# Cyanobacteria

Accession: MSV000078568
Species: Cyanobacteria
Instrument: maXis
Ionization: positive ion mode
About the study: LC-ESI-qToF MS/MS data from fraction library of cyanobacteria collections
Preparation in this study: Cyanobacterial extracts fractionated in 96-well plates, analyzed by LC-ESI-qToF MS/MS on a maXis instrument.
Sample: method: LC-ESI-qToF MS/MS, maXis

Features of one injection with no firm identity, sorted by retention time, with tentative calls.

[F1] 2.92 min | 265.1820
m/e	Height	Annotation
95.084	81	C7H11+
123.089	79
131.088	84
137.058	122	C8H9O2+
146.954	88
151.076	386	C9H11O2+
152.079	124
163.077	85
165.090	329	C10H13O2+
193.086	88	C11H13O3+ (C5H12 lost)
193.125	99
204.936	87
205.122	101	C13H17O2+ (C3H8O lost)
207.138	1000	C13H19O2+ (C3H6O lost)
263.130	174
263.164	188
263.206	81
265.185	127
-> Tentative composition C16H25O3+. Confidence 0.59.

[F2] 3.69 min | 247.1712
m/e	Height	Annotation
145.067	153
149.057	201
151.077	163	C9H11O2+ (C7H12 lost)
161.064	130
163.076	118	C10H11O2+ (C6H12 lost)
164.085	116
175.075	212	C11H11O2+ (C5H12 lost)
177.088	200
191.106	847	C12H15O2+ (C4H8 lost)
192.110	120
193.123	1000	C12H17O2+ (C4H6 lost)
194.131	108
203.104	245	C13H15O2+ (C3H8 lost)
205.122	363	C13H17O2+ (C3H6 lost)
207.135	425	C13H19O2+ (C3H4 lost)
219.172	122	C15H23O+ (CO lost)
245.149	135
247.169	729	C16H23O2+ precursor
-> Tentative composition C16H23O2+. Confidence 0.57.

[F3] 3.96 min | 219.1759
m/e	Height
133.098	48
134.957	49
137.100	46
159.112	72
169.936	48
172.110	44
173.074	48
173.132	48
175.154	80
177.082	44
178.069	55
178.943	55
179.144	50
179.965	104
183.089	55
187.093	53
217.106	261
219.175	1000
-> Tentative composition C15H23O+. This scan alone may not settle the call.

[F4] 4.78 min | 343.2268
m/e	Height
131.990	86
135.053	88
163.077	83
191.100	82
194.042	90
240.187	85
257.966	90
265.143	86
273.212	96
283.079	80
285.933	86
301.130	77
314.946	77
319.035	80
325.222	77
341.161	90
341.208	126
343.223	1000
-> Tentative composition C22H31O3+.

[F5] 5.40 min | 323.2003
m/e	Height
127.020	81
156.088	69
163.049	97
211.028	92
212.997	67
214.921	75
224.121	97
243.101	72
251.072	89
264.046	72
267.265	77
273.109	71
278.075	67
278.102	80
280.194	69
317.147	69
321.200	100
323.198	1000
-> Tentative composition C20H28NaO2+. Another ion of the same compound would help confirm this.

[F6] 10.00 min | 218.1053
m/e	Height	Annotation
116.052	279	C5H10NS+
116.076	46
123.962	46
162.037	45
172.116	486	C9H18NS+ (CH2S lost)
174.110	57
178.907	38
218.102	1000	C10H20NS2+ precursor
-> Tentative composition C10H20NS2+. Confidence 0.81.
